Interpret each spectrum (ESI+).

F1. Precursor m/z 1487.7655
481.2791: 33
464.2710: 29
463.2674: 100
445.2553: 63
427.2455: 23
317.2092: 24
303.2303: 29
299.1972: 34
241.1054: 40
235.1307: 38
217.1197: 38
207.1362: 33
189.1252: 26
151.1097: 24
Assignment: Formula: undetermined. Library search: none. Elutes at 200 s.

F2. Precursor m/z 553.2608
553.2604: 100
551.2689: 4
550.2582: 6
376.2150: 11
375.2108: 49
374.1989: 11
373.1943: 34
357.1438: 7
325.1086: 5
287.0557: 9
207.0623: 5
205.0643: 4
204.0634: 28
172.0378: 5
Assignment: Neutral losses: C6H12O6 to 373.1943. Best ion formula, uncertain: C26H42NaO11+. This scan alone may not settle the call. Confidence 0.70. Elutes at 173 s.

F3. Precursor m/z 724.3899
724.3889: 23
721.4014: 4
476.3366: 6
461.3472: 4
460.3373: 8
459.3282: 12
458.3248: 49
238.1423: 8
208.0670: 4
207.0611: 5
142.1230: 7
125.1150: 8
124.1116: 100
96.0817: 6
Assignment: Best ion formula, uncertain: C37H58NO13+. Confidence 0.58. Elutes at 201 s.

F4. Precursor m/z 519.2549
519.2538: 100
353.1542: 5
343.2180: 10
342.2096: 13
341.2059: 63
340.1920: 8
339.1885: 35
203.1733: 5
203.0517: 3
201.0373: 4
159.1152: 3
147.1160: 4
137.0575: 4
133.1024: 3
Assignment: Neutral losses: C6H12O6 to 339.1885. Ion C26H40NaO9+, likely [M+Na]+ of C26H40O9; structure open. Elutes at 219 s.

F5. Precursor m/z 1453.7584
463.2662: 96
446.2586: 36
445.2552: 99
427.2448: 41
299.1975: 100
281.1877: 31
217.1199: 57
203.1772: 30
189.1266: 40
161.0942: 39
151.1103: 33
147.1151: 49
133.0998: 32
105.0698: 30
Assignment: Fragments with one fitting formula: 105.0698 C8H9+. Formula: undetermined. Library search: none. Elutes at 230 s.

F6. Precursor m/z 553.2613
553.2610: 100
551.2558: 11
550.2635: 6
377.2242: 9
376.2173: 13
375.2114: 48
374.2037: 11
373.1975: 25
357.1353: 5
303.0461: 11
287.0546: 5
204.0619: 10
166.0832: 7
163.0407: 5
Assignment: Neutral losses: C6H12O6 to 373.1975. Best ion formula, uncertain: C26H42NaO11+. Confidence 0.72. Elutes at 175 s.

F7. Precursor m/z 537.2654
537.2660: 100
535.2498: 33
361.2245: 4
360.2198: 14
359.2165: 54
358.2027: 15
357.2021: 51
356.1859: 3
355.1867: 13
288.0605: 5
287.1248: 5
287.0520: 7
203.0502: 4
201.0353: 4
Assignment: Neutral losses: C6H12O6 to 357.2021. Ion C26H42NaO10+, likely [M+Na]+ of C26H42O10; structure open. Confidence 0.85. Elutes at 200 s.

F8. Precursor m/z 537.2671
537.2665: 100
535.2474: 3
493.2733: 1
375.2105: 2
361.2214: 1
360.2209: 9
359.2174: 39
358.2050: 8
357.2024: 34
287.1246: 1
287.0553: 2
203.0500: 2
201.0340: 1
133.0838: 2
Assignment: Neutral losses: C6H12O6 to 357.2024. Ion C26H42NaO10+, likely [M+Na]+ of C26H42O10; structure open. Confidence 0.86. Elutes at 199 s.

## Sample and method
Organism or sample type: Capsicum annuum
MS platform: maXis
Study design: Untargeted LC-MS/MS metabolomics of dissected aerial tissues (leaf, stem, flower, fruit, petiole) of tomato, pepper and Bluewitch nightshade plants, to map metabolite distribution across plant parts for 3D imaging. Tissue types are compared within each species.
Run details: material: leaf; method: maXis QTOF, C18, positive mode
Data set: 3D Nightshade MaXis
MassIVE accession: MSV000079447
